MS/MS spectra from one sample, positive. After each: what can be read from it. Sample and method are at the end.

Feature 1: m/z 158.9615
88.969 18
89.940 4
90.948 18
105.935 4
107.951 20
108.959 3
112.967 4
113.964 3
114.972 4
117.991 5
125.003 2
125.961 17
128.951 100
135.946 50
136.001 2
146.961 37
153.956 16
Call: Reads as inorganic or metal-containing ion. Estimated probability 0.80. Retention 31 s.

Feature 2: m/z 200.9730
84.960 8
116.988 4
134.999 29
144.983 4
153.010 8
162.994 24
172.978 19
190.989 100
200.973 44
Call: Reads as calcium adduct ion (CaC8H3NO3+). Estimated probability 0.93. Retention 32 s.

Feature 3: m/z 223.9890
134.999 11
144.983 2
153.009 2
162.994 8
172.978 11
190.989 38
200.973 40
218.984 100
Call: Reads as metal adduct ion. Estimated probability 0.58. Retention 33 s.

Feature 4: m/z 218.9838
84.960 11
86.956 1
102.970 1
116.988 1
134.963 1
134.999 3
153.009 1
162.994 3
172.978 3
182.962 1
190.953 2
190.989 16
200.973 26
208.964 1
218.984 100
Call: Reads as inorganic or metal-containing ion. A better scan would help confirm this. Estimated probability 0.78. Retention 34 s.

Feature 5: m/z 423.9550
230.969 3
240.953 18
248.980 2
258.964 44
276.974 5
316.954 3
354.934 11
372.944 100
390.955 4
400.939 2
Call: Reads as inorganic or metal-containing ion. Estimated probability 0.80. Retention 34 s.

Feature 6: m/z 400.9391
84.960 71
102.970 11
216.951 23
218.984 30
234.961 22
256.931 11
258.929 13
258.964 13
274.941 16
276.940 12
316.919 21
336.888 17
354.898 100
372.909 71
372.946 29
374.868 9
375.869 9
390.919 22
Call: Reads as inorganic or metal-containing ion. Estimated probability 0.80. Retention 34 s.

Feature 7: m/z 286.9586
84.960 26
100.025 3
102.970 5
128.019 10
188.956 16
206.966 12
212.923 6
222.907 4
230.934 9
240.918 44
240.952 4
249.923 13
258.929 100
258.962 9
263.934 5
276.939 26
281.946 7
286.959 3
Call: Reads as inorganic or metal-containing ion. Estimated probability 0.80. Retention 34 s.

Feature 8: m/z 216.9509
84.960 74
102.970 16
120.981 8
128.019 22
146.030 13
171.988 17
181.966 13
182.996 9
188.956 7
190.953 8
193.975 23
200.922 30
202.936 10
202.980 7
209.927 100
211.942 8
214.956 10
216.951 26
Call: Reads as inorganic or metal-containing ion. Estimated probability 0.80. Retention 35 s.

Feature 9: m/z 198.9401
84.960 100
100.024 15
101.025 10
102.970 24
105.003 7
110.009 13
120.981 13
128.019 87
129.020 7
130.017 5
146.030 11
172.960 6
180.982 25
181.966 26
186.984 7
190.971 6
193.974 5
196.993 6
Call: Reads as inorganic or metal-containing ion. A better scan would help confirm this. Estimated probability 0.78. Retention 35 s.

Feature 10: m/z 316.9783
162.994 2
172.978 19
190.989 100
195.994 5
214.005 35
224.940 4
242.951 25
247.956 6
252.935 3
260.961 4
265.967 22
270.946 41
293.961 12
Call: Reads as inorganic or metal-containing ion. Estimated probability 0.80. Retention 36 s.

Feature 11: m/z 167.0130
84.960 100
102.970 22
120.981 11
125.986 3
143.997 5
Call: Reads as inorganic or metal-containing ion. Estimated probability 0.80. Retention 37 s.

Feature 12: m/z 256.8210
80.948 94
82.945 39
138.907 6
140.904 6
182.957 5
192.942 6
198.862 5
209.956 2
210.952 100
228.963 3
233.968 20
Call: Reads as inorganic or metal-containing ion. Estimated probability 0.80. Retention 44 s.

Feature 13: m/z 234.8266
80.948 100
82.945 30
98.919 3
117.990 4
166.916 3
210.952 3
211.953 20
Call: Reads as inorganic or metal-containing ion. Estimated probability 0.80. Retention 45 s.

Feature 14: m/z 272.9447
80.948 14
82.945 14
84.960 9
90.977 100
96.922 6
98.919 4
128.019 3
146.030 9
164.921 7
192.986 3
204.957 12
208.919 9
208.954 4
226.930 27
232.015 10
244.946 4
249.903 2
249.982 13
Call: Reads as inorganic or metal-containing ion. Estimated probability 0.80. Retention 53 s.

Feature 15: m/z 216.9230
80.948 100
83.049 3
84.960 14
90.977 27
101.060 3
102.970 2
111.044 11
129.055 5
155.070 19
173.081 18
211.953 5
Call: Reads as salt cluster ion (C2H2O4ClNa4+). Estimated probability 0.97. Retention 54 s.

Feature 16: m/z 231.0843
80.948 1
82.945 3
84.960 11
102.970 2
111.044 1
129.102 1
172.943 1
187.987 1
199.058 53 C7H12NaO5+ loss of CH4O
207.923 4
208.955 6
212.911 5
213.073 1
219.171 1
224.933 2
225.933 12
231.084 100 precursor
Call: C8H16NaO6+; most likely C8H16O6 as [M+Na]+. No structure assigned. A better scan would help confirm this. Estimated probability 0.75. Retention 55 s.

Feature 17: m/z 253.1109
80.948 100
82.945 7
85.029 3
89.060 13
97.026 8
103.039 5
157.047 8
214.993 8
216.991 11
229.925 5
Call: By mass alone: 103.039 C4H7O3+, 89.060 C4H9O2+. No confident formula. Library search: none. Retention 57 s.

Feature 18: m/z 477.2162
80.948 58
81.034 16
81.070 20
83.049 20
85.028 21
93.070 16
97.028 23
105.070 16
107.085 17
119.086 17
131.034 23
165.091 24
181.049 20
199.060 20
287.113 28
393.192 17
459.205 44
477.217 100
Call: Neutral losses: H2O to 459.205. By mass alone: 131.034 C5H7O4+, 119.086 C9H11+, 107.085 C8H11+, 105.070 C8H9+, 97.028 C5H5O2+, 93.070 C7H9+, 85.028 C4H5O2+, 83.049 C5H7O+, 81.070 C6H9+, 81.034 C5H5O+. No confident formula. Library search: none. Retention 59 s.

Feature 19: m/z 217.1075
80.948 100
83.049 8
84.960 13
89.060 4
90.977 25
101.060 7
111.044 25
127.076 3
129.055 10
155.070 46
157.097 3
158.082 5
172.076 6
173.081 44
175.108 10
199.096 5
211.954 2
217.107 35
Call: C10H17O5+; most likely C10H16O5 as [M+H]+. No structure assigned. Retention 60 s.

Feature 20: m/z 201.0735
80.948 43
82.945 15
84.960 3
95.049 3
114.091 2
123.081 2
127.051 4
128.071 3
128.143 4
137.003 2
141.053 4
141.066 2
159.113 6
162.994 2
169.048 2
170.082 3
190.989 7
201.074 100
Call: Ion formula probably C7H14NaO5+. A better scan would help confirm this. Retention 61 s.

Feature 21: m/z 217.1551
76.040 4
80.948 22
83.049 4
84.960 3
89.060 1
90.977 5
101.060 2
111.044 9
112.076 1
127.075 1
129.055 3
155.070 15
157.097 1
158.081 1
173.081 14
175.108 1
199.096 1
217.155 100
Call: By mass alone: 129.055 C6H9O3+, 101.060 C5H9O2+, 89.060 C4H9O2+, 83.049 C5H7O+, 76.040 C2H6NO2+. No confident formula. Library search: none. Retention 62 s.

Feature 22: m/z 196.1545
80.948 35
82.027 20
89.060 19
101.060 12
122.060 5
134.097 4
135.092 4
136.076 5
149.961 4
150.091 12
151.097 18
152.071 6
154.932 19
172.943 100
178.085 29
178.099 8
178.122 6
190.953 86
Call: Ion formula probably C8H22NO4+. A better scan would help confirm this. Retention 64 s.

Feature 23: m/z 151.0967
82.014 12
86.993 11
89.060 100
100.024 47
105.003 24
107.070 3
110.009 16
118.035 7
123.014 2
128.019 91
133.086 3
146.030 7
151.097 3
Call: Likely Triethylene glycol, OCCOCCOCCO (C6H14O4, [M+H]+). Much of the strong signal is not assigned to this ion. Retention 64 s.

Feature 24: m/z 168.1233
89.060 100 C4H9O2+ (piece *CCOCCO)
107.070 6 C4H11O3+ (piece *OCCOCCO)
133.086 13 C6H13O3+ loss of H2O + NH3
151.097 58 C6H15O4+ loss of NH3
Call: Likely Triethylene glycol, OCCOCCOCCO (C6H14O4, [M+NH4]+). Estimated probability 0.80. Retention 64 s.
Ranked candidates for C6H14O4 [M+NH4]+: 0.80 Triethylene glycol, OCCOCCOCCO; 0.20 something else

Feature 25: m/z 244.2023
83.086 3
100.076 2
100.112 75 C6H14N+
111.044 2
114.091 2
117.139 4 C6H17N2+
128.071 4 C6H10NO2+
179.981 4
197.992 2
209.165 28 C12H21N2O+ loss of H2O + NH3
220.982 5
227.176 23 C12H23N2O2+ loss of NH3
244.202 100 precursor
Call: [M+H]+ of C12H25N3O2; best candidate, uncertain: N'-(6-aminohexyl)hexanediamide, NCCCCCCNC(=O)CCCCC(N)=O. Estimated probability 0.52. Retention 66 s.
Ranked candidates for C12H25N3O2 [M+H]+: 0.52 N'-(6-aminohexyl)hexanediamide, NCCCCCCNC(=O)CCCCC(N)=O; 0.48 something else

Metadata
Source given for the study: environmental samples
MS platform: Q Exactive
Setting: coral reef
Material: reef water dissolved organic matter
Study: Moorea2021 Diel PearlJam Recharge
MassIVE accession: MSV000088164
